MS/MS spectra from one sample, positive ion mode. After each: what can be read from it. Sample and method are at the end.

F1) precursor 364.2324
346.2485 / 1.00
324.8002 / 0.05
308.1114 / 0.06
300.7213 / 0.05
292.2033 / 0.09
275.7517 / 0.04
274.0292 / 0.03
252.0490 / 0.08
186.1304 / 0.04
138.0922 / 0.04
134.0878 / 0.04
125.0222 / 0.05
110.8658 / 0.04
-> Tentative composition C17H34NO7+. Another ion of the same compound would help confirm this. Some main peaks are unassigned, so the spectrum may be mixed. RT 5.4 min.

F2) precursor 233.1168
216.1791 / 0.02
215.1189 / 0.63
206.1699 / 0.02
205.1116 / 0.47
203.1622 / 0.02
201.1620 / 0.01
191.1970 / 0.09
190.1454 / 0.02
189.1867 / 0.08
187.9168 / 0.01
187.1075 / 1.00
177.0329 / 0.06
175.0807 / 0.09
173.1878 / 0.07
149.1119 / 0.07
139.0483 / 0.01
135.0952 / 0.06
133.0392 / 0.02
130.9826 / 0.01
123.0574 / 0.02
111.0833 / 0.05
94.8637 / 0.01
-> Composition C14H17O3+; not identified further. A better scan would help confirm this. RT 5.5 min.

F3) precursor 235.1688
235.1676 / 1.00 <C15H23O2+ (precursor)>
218.1535 / 0.02
217.1581 / 0.03 <C15H21O+ loss of H2O>
217.1224 / 0.05
217.0854 / 0.05
207.0799 / 0.01
193.1581 / 0.02 <C13H21O+ loss of C2H2O>
193.1221 / 0.01 <C12H17O2+ loss of C3H6>
189.1636 / 0.01 <C14H21+ loss of CH2O2>
189.1273 / 0.03 <C13H17O+ loss of C2H6O>
189.0905 / 0.02
179.1067 / 0.03 <C11H15O2+ loss of C4H8>
179.0700 / 0.02
177.1270 / 0.02 <C12H17O+ loss of C3H6O>
175.1117 / 0.02 <C12H15O+ loss of C3H8O>
165.0910 / 0.01 <C10H13O2+ loss of C5H10>
161.0962 / 0.01 <C11H13O+ loss of C4H10O>
149.0597 / 0.04 <C9H9O2+ loss of C6H14>
140.1430 / 0.01
135.0799 / 0.01 <C9H11O+>
128.9534 / 0.07
113.0592 / 0.01 <C6H9O2+>
-> Tentative composition C15H23O2+. RT 5.5 min.

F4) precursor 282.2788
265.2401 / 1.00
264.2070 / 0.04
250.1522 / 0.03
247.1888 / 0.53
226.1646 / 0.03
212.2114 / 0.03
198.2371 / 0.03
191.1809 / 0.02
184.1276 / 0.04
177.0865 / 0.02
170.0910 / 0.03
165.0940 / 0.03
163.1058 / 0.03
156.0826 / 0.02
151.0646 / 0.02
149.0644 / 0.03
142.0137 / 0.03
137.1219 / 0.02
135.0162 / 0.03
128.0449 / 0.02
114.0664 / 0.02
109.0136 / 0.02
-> Tentative composition C18H36NO+. RT 5.6 min.

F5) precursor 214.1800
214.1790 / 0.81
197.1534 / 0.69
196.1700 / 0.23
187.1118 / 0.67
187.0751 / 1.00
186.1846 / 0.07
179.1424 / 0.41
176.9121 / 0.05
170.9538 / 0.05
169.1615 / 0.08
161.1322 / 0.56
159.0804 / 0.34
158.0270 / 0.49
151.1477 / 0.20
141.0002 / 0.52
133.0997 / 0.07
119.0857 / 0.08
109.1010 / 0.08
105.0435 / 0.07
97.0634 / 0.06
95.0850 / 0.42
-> Composition C12H24NO2+; not identified further. RT 5.7 min.

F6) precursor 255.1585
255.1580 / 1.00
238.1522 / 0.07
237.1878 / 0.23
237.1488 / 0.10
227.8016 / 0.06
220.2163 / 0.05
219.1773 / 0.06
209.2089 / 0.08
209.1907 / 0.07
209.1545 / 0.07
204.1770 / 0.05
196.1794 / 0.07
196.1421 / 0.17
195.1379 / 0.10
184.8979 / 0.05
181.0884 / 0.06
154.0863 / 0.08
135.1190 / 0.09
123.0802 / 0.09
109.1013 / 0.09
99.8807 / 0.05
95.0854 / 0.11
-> Tentative composition C14H23O4+. RT 5.7 min.

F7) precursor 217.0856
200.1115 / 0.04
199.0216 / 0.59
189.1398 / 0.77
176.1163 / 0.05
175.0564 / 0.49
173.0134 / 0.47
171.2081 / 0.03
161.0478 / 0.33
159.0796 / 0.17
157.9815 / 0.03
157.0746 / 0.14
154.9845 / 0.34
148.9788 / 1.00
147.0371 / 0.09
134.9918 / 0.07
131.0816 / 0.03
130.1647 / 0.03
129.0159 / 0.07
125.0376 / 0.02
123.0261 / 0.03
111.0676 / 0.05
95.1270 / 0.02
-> Composition C13H13O3+; not identified further. A better scan would help confirm this. Some main peaks are unassigned, so the spectrum may be mixed. RT 6.1 min.

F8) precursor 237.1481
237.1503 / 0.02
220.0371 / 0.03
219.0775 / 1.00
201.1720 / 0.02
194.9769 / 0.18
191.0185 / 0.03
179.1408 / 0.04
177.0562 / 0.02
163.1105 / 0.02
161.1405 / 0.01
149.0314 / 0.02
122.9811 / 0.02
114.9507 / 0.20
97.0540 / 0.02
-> Composition C14H21O3+; not identified further. A better scan would help confirm this. Some main peaks are unassigned, so the spectrum may be mixed. RT 6.2 min.

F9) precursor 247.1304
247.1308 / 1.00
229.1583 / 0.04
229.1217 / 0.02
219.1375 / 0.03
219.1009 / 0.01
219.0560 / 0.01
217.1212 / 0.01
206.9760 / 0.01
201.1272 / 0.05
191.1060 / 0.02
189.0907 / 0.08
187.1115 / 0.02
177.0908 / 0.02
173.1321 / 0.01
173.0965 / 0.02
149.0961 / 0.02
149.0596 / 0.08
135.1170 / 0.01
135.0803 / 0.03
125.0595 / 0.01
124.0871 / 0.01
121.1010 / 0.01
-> Mass differences fit CH2O to 217.1212. Fragments with one fitting formula: 149.0961 C10H13O+, 135.1170 C10H15+, 135.0803 C9H11O+, 125.0595 C7H9O2+, 121.1010 C9H13+. RT 6.2 min.

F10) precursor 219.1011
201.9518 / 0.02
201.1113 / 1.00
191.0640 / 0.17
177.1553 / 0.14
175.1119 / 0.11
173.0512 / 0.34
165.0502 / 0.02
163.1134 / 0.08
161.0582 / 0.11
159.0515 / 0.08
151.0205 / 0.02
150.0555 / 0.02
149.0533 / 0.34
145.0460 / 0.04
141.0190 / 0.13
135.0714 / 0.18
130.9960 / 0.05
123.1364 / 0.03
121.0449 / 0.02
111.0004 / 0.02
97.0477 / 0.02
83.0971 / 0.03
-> Composition C13H15O3+; not identified further. A better scan would help confirm this. Some main peaks are unassigned, so the spectrum may be mixed. RT 6.3 min.

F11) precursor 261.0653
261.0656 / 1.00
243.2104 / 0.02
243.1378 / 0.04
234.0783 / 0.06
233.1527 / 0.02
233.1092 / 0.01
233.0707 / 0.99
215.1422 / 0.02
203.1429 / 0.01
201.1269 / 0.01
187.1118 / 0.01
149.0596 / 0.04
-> Mass differences fit CO to 233.0707. Ranked ion formulas (unconfirmed): C16H9N2O2+ 0.24. RT 6.3 min.

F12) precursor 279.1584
279.1569 / 1.00 <C16H23O4+ (precursor)>
262.2238 / 0.22
262.0695 / 0.21
261.2202 / 0.30
261.1830 / 0.20
261.1481 / 0.18 <C16H21O3+ loss of H2O>
261.0667 / 0.13
251.0814 / 0.11
244.2145 / 0.12
243.2108 / 0.12
221.1527 / 0.24 <C14H21O2+ loss of C2H2O2>
149.1326 / 0.08 <C11H17+>
149.0594 / 0.41 <C9H9O2+>
149.0233 / 0.12 <C8H5O3+>
146.0237 / 0.49
135.1167 / 0.12 <C10H15+>
127.1112 / 0.09 <C8H15O+>
123.1163 / 0.14 <C9H15+>
121.1006 / 0.12 <C9H13+>
120.0439 / 0.24
109.1010 / 0.15 <C8H13+>
95.0854 / 0.14 <C7H11+>
-> Tentative composition C16H23O4+. RT 6.3 min.

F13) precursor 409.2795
396.2554 / 0.06
392.2511 / 0.08
380.9427 / 0.06
364.2461 / 0.08
346.2491 / 0.13 <C20H32N3O2+ loss of CH5NO2>
343.9939 / 0.05
292.2017 / 1.00 <C16H26N3O2+>
291.1788 / 0.06
279.8716 / 0.05
216.2205 / 0.05
128.9537 / 0.11
113.8817 / 0.05
-> Tentative composition C21H37N4O4+. Another ion of the same compound would help confirm this. RT 6.6 min.

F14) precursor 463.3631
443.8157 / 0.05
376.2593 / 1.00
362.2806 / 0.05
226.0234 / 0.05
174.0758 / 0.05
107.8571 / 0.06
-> Ranked ion formulas (unconfirmed): C26H47N4O3+ 0.39. RT 6.6 min.

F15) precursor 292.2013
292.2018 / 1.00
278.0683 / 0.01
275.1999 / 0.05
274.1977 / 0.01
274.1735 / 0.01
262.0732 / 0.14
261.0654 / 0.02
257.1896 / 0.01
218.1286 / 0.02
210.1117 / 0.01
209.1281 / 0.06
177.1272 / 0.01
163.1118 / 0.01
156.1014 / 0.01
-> Tentative composition C16H26N3O2+. A better scan would help confirm this. RT 6.8 min.

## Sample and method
Sample origin: Homo sapiens
Instrument: LTQ Orbitrap Velos
Treatment: MERS-CoV delta4b mutant infection
Method: lipidomics, positive mode
Time: 24 hours
Material: Calu-3 2B4 cells
Study: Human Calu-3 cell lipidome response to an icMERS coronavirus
